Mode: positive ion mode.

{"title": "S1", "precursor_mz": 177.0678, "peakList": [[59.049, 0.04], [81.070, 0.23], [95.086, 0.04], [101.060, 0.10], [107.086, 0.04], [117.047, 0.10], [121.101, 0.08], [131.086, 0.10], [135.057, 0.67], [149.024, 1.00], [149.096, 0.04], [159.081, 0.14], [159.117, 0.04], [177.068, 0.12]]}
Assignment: Precursor loses C2H2O to 135.057, C2H4O2 to 117.047. Small ions: 101.060 C5H9O2+, 81.070 C6H9+. Elutes at 798 s.

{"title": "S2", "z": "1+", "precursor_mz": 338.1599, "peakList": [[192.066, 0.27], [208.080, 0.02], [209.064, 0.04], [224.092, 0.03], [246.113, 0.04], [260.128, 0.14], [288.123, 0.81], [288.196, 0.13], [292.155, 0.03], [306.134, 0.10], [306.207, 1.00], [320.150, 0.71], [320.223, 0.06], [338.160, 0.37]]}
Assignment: C17H24NO6+; most likely C17H23NO6 as [M+H]+. No structure assigned. Estimated probability 0.96. Elutes at 817 s.
Peak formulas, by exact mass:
192.066: C10H10NO3+ loss of C7H14O3
260.128: C15H18NO3+ loss of C2H6O3
288.123: C16H18NO4+ loss of CH6O2
306.134: C16H20NO5+ loss of CH4O
320.150: C17H22NO5+ loss of H2O
338.160: precursor

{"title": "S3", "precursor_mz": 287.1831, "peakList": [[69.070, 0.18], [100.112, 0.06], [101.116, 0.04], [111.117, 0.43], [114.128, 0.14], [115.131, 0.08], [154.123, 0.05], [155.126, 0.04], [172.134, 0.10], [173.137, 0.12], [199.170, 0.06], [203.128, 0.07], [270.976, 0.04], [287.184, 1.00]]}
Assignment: C13H28NaO5+; most likely C13H28O5 as [M+Na]+. No structure assigned. Another ion of the same compound would help confirm this. Estimated probability 0.81. Elutes at 803 s.
Peak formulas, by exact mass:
69.070: C5H9+
111.117: C8H15+ loss of C5H13NaO5
199.170: C12H23O2+ loss of CH5NaO3
203.128: C10H19O4+ loss of C3H9NaO
287.184: precursor

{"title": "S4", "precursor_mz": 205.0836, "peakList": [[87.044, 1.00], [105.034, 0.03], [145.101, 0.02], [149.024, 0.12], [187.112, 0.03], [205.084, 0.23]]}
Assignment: C10H14NaO3+; most likely C10H14O3 as [M+Na]+. No structure assigned. Another ion of the same compound would help confirm this. Estimated probability 0.76. Elutes at 818 s.
Peak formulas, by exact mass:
87.044: C4H7O2+ loss of C6H7NaO
205.084: precursor

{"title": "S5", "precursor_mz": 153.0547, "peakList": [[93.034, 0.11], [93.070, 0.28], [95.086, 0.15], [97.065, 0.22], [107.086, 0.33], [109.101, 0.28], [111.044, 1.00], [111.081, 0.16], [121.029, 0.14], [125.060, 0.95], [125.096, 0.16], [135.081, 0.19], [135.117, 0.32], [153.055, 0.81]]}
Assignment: C8H9O3+; most likely C8H8O3 as [M+H]+. No structure assigned. Estimated probability 0.75. Elutes at 799 s.
Peak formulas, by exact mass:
93.034: C6H5O+ loss of C2H4O2
97.065: C6H9O+ loss of C2O2
111.044: C6H7O2+ loss of C2H2O
121.029: C7H5O2+ loss of CH4O
125.060: C7H9O2+ loss of CO
153.055: precursor

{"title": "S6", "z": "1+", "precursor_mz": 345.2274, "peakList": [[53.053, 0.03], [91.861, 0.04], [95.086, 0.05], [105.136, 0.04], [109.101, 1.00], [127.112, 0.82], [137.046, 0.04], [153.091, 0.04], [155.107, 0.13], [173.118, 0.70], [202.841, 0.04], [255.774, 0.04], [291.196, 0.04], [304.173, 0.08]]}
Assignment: Ion formula probably C18H33O6+. Estimated probability 0.80. Elutes at 800 s.
Peak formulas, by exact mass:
95.086: C7H11+
109.101: C8H13+
127.112: C8H15O+
155.107: C9H15O2+ loss of C9H18O4
173.118: C9H17O3+ loss of C9H16O3
291.196: C18H27O3+ loss of 3 H2O

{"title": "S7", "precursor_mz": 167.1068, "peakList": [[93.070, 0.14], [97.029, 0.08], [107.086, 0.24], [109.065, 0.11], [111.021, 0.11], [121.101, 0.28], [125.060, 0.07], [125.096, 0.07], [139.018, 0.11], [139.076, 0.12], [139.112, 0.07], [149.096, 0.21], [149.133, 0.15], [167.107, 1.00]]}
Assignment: C10H15O2+; most likely C10H14O2 as [M+H]+. No structure assigned. Estimated probability 0.75. Elutes at 825 s.
Peak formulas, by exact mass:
93.070: C7H9+ loss of C3H6O2
97.029: C5H5O2+ loss of C5H10
107.086: C8H11+ loss of C2H4O2
109.065: C7H9O+ loss of C3H6O
125.060: C7H9O2+ loss of C3H6
125.096: C8H13O+ loss of C2H2O
139.076: C8H11O2+ loss of C2H4
139.112: C9H15O+ loss of CO
149.096: C10H13O+ loss of H2O
167.107: precursor

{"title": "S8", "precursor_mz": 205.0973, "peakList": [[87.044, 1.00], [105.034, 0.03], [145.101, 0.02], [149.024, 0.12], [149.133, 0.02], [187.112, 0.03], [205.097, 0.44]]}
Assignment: C11H13N2O2+; most likely C11H12N2O2 as [M+H]+. No structure assigned. Estimated probability 0.86. Elutes at 798 s.
Peak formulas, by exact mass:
87.044: C4H7O2+ loss of C7H6N2
205.097: precursor

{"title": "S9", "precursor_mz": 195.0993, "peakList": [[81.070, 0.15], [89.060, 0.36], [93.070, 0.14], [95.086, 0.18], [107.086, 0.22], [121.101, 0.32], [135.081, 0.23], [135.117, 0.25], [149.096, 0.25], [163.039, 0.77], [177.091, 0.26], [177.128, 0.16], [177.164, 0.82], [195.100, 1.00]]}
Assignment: Ion formula C9H16NaO3+; adduct and structure open. Another ion of the same compound would help confirm this. Elutes at 818 s.

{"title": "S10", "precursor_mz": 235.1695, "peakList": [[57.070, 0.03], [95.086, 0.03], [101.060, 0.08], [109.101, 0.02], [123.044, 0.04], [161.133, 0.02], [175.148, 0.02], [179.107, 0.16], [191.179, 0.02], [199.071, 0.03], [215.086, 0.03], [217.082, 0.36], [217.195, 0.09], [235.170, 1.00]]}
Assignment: Ion formula probably C15H23O2+. Elutes at 799 s.

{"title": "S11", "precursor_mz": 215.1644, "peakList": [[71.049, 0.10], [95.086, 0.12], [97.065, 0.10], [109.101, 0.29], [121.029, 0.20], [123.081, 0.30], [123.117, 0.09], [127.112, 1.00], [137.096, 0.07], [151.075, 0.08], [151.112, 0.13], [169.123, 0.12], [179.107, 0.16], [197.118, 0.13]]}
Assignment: C12H23O3+; most likely C12H22O3 as [M+H]+. No structure assigned. Estimated probability 0.88. Elutes at 823 s.
Peak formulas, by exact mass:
71.049: C4H7O+ loss of C8H16O2
95.086: C7H11+ loss of C5H12O3
97.065: C6H9O+ loss of C6H14O2
109.101: C8H13+ loss of C4H10O3
123.117: C9H15+ loss of C3H8O3
127.112: C8H15O+ loss of C4H8O2
137.096: C9H13O+ loss of C3H10O2
151.112: C10H15O+ loss of C2H8O2
169.123: C10H17O2+ loss of C2H6O

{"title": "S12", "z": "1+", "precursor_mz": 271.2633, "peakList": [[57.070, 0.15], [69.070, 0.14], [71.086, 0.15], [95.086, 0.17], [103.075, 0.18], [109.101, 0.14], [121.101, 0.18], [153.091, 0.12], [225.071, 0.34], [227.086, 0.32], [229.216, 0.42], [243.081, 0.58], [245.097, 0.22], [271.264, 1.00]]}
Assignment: Ion formula probably C17H35O2+. Elutes at 820 s.

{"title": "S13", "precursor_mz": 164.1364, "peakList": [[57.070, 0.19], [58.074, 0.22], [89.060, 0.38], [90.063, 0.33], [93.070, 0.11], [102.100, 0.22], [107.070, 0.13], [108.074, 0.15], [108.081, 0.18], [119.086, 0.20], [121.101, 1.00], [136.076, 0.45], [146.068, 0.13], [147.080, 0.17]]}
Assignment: Precursor loses C4H8 to 108.074. Elutes at 820 s.

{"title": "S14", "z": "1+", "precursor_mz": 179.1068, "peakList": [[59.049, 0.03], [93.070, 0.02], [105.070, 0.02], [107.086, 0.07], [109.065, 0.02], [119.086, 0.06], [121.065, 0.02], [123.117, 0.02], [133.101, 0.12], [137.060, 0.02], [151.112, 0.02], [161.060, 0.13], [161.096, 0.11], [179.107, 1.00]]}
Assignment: C11H15O2+; most likely C11H14O2 as [M+H]+. No structure assigned. Estimated probability 0.76. Elutes at 823 s.
Ranked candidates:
Loliolide, CC1(C)CC(O)CC2(C)OC(=O)C=C12 as [M+H-H2O]+ (19%)
4a,7-dimethyl-6,8a-dihydro-5H-chromen-2-one, CC1=CC2OC(=O)C=CC2(C)CC1 as [M+H]+ (4%)
none of these (77%)
Peak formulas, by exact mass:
59.049: C3H7O+ loss of C8H8O
93.070: C7H9+ loss of C4H6O2
105.070: C8H9+ loss of C3H6O2
107.086: C8H11+ loss of C3H4O2
109.065: C7H9O+ loss of C4H6O
119.086: C9H11+ loss of C2H4O2
121.065: C8H9O+ loss of C3H6O
123.117: C9H15+ loss of C2O2
133.101: C10H13+ loss of CH2O2
137.060: C8H9O2+ loss of C3H6
151.112: C10H15O+ loss of CO
161.096: C11H13O+ loss of H2O
179.107: precursor

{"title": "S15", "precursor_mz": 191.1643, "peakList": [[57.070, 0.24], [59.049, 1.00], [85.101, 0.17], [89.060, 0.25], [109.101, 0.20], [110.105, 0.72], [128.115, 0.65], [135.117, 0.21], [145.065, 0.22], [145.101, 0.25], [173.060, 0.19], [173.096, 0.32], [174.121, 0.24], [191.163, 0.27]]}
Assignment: Ion formula probably C10H23O3+. Elutes at 806 s.

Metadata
Listed for the study as a whole: Synechococcus, environmental samples
Acquired on: Q Exactive HF
Preparation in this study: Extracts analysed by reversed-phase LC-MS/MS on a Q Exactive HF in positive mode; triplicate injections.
Sample: material: algae extract; method: positive mode LC-MS/MS, Q Exactive HF
Dataset: DOM Interlab-LCMS 2021 - Lab24
